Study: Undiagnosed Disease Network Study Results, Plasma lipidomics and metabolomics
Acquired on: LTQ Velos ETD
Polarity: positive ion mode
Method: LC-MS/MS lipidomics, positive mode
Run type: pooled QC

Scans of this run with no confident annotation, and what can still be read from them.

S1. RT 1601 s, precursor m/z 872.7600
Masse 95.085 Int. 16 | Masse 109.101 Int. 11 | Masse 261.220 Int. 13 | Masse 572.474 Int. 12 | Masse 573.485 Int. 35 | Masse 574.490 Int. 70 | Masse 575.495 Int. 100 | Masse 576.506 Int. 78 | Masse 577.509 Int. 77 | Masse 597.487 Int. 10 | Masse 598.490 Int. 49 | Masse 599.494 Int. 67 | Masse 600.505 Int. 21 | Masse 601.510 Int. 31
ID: Ion formula probably C55H100NO6+. The selected precursor is its M+2 isotope peak.

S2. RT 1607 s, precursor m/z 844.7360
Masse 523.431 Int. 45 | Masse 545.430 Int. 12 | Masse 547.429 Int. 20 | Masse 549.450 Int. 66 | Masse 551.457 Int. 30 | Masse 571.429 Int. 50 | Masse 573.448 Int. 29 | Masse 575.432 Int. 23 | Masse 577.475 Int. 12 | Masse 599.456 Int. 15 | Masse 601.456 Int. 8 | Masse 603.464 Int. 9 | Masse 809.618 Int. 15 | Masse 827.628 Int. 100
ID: Ion formula probably C53H98NO6+. Some main peaks are unassigned, so the spectrum may be mixed.

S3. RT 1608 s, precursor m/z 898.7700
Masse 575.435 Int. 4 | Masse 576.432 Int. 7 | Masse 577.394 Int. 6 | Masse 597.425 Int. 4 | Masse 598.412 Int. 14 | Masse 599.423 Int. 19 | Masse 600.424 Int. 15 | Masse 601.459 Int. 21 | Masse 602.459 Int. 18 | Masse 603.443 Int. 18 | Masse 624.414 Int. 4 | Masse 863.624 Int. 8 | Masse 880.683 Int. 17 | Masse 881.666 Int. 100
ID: Ion formula probably C57H102NO6+. The selected precursor is its M+2 isotope peak.

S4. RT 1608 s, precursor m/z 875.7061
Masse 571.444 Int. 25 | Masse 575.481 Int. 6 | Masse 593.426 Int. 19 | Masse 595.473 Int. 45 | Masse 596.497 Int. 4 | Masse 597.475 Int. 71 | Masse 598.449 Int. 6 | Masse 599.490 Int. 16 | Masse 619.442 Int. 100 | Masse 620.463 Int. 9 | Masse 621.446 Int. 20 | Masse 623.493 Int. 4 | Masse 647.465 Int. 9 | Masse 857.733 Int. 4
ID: Composition C55H96NaO6+; not identified further. A better scan would help confirm this.

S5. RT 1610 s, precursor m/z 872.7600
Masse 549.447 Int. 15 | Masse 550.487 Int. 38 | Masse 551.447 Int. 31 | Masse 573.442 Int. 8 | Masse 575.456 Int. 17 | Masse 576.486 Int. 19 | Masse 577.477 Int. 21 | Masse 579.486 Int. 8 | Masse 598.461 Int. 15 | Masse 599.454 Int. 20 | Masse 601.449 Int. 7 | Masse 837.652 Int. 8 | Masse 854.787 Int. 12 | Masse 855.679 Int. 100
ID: Ion formula probably C55H100NO6+. The selected precursor is its M+2 isotope peak.

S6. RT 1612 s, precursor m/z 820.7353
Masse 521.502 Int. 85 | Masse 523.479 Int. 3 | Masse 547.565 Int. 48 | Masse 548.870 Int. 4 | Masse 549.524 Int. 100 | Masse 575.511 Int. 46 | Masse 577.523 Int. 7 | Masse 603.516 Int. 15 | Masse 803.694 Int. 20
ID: Composition C51H98NO6+; not identified further. Likely class: Glycerolipids. A better scan would help confirm this. (p = 0.98).
Assigned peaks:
m/z 549.524 C36H69O3+

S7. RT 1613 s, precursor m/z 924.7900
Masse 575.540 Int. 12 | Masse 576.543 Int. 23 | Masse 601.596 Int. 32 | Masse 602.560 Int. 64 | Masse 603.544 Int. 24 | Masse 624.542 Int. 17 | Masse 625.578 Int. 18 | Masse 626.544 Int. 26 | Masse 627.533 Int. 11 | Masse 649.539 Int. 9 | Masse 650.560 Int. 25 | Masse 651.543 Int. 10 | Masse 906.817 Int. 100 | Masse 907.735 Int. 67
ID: Ion formula probably C59H104NO6+. The selected precursor is its M+2 isotope peak.

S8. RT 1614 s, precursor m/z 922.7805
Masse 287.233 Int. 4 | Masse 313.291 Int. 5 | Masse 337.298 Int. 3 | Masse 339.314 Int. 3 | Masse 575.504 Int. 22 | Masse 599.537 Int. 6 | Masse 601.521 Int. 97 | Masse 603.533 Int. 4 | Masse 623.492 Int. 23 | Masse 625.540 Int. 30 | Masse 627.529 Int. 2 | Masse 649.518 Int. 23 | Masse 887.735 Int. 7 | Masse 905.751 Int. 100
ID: Composition C59H104NO6+; not identified further. (p = 1.00).
Assigned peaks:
m/z 649.518 C43H69O4+
m/z 625.540 C38H73O6+
m/z 603.533 C39H71O4+
m/z 601.521 C42H67NO+•
m/z 599.537 C40H71O3+

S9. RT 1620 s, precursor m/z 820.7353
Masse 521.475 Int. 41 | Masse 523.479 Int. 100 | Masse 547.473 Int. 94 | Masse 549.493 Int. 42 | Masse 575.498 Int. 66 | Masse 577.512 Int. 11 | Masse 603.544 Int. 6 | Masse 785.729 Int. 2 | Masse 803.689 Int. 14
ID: Composition C51H98NO6+; not identified further. A better scan would help confirm this.

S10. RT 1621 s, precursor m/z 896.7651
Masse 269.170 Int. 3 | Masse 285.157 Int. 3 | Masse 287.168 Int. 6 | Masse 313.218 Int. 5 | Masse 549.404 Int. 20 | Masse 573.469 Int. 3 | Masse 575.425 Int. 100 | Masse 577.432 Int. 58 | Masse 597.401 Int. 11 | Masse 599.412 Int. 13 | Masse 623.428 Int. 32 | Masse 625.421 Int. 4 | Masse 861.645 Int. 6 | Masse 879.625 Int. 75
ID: Composition C57H102NO6+; not identified further. A better scan would help confirm this.

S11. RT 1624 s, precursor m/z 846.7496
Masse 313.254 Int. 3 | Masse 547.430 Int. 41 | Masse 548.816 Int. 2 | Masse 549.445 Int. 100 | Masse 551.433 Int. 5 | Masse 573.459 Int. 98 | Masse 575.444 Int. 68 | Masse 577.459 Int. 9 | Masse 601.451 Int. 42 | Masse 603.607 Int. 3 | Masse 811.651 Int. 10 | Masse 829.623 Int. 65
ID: Ion formula probably C53H100NO6+. Some main peaks are unassigned, so the spectrum may be mixed.

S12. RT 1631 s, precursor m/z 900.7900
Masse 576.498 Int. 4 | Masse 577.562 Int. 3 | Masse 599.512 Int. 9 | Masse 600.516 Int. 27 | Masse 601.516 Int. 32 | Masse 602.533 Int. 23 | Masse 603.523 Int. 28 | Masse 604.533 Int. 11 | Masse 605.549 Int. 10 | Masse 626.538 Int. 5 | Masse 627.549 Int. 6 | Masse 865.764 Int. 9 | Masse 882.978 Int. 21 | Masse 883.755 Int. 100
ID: Composition C57H104NO6+; not identified further. The selected precursor is its M+2 isotope peak.

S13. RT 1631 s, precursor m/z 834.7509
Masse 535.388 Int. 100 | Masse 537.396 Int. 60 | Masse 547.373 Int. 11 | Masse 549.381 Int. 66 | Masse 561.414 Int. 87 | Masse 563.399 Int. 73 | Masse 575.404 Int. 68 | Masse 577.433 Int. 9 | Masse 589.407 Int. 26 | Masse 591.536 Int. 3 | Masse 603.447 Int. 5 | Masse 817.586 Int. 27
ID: Composition C52H100NO6+; not identified further. A better scan would help confirm this. Some main peaks are unassigned, so the spectrum may be mixed.

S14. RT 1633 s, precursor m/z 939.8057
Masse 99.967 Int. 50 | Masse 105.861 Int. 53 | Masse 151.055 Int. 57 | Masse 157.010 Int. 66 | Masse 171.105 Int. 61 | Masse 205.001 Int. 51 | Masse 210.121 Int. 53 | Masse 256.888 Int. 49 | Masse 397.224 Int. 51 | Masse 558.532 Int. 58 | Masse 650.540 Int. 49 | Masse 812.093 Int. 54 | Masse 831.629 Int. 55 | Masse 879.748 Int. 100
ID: Ion formula probably C59H107N2O6+. Another ion of the same compound would help confirm this.

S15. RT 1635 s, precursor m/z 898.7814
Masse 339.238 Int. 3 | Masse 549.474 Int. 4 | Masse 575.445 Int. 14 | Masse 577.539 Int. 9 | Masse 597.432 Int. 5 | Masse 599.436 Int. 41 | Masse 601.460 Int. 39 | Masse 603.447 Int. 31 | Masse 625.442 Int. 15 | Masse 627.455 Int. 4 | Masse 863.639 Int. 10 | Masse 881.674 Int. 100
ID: Composition C57H104NO6+; not identified further. A better scan would help confirm this. Some main peaks are unassigned, so the spectrum may be mixed.

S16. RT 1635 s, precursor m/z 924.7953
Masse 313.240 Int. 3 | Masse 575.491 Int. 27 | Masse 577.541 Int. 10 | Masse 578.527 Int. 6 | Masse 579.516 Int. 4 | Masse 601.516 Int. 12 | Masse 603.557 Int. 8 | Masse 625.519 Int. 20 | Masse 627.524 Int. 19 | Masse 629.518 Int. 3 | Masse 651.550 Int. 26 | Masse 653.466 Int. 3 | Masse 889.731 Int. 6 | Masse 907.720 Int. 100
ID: Composition C59H106NO6+; not identified further.

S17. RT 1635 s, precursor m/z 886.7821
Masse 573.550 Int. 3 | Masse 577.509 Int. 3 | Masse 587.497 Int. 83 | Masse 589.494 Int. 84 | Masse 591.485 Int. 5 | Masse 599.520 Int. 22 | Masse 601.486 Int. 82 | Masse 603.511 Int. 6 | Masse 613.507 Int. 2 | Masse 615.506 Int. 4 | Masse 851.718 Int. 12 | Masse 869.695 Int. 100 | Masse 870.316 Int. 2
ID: Ion formula probably C56H104NO6+. Some main peaks are unassigned, so the spectrum may be mixed.

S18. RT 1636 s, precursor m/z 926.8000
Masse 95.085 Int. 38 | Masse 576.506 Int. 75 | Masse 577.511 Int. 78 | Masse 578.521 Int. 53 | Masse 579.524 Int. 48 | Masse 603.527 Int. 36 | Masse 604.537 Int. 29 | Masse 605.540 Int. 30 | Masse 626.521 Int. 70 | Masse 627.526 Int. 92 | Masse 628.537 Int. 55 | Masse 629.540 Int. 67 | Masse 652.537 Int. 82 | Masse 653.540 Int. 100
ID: Composition C59H106NO6+; not identified further. The selected precursor is its M+2 isotope peak.

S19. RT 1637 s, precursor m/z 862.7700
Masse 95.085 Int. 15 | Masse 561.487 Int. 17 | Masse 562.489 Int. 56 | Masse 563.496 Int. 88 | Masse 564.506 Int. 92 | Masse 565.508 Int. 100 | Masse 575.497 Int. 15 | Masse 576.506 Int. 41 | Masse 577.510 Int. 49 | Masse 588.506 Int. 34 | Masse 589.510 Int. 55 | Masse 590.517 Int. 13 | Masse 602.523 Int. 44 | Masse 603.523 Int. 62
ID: Ion formula probably C54H102NO6+. The selected precursor is its M+2 isotope peak.

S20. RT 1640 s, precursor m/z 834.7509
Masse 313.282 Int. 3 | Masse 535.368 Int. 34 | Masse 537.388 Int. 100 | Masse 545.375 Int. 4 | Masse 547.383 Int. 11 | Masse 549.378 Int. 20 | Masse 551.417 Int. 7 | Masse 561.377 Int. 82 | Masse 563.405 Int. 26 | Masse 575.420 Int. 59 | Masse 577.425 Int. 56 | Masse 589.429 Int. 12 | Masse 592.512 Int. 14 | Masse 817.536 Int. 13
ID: Composition C52H100NO6+; not identified further. A better scan would help confirm this. Some main peaks are unassigned, so the spectrum may be mixed.

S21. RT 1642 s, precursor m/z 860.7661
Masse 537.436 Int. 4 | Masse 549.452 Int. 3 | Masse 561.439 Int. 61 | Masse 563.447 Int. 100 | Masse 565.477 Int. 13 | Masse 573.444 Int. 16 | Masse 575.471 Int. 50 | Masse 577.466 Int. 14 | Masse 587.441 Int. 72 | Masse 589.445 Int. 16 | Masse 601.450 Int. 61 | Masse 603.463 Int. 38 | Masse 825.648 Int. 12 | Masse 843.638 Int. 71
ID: Ion formula probably C54H102NO6+. Some main peaks are unassigned, so the spectrum may be mixed.

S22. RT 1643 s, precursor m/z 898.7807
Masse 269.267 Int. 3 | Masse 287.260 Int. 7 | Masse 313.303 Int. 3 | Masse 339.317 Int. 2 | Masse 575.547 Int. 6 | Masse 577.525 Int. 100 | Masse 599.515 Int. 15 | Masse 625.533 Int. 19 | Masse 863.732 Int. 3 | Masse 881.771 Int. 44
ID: Ion formula probably C57H104NO6+.

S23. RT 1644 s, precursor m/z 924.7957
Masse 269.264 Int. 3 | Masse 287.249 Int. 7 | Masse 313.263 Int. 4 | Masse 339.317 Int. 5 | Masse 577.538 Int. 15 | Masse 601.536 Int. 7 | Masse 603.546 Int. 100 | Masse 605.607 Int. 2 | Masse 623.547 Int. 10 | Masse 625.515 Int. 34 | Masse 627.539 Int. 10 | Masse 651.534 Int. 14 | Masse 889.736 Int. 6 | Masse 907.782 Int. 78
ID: C59H106NO6+; most likely C59H102O6 as [M+NH4]+. No structure assigned. (p = 0.70).
Assigned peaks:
m/z 651.534 C43H71O4+
m/z 625.515 C41H69O4+
m/z 603.546 C43H71O+
m/z 601.536 C36H73O6+

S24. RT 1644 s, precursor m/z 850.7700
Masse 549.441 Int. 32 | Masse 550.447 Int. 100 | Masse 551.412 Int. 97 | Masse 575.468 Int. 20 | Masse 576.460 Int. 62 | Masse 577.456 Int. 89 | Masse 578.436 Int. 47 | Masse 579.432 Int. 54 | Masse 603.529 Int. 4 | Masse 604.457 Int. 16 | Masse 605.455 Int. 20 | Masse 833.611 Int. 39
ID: Ion formula probably C53H102NO6+. The selected precursor is its M+2 isotope peak.

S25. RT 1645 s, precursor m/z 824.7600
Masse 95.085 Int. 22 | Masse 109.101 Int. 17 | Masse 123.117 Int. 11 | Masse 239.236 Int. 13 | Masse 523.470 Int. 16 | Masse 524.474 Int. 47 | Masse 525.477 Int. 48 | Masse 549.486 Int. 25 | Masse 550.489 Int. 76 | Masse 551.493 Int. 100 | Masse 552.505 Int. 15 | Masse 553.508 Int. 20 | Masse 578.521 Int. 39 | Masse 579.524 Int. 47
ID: Low-mass fragments fit 123.117 C9H15+, 109.101 C8H13+, 95.085 C7H11+. No formula scored well. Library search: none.

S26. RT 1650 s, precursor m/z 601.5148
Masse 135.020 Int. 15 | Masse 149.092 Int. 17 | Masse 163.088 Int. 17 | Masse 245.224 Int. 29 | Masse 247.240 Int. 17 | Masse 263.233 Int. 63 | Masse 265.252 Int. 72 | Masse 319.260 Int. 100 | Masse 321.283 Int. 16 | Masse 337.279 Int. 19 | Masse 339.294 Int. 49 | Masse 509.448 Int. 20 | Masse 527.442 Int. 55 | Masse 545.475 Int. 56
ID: Ion formula probably C39H69O4+.

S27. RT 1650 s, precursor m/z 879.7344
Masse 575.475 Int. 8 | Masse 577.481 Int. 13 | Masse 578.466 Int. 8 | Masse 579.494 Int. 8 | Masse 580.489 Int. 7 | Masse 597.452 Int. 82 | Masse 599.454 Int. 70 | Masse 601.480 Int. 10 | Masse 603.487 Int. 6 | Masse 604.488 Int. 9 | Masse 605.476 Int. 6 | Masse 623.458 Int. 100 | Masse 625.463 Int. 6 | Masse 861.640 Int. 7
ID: Composition C55H100NaO6+; not identified further. A better scan would help confirm this.

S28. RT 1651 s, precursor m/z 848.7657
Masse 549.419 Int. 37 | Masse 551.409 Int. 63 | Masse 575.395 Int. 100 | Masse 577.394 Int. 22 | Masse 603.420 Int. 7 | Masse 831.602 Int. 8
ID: Composition C53H102NO6+; not identified further. A better scan would help confirm this. Some main peaks are unassigned, so the spectrum may be mixed.

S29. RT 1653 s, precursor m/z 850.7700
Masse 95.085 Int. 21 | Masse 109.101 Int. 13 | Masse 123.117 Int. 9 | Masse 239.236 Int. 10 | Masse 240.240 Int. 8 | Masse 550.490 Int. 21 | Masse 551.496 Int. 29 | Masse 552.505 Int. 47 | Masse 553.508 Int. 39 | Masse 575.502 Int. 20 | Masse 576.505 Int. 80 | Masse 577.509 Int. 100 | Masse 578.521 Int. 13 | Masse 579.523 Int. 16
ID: Ion formula probably C53H102NO6+. The selected precursor is its M+2 isotope peak.
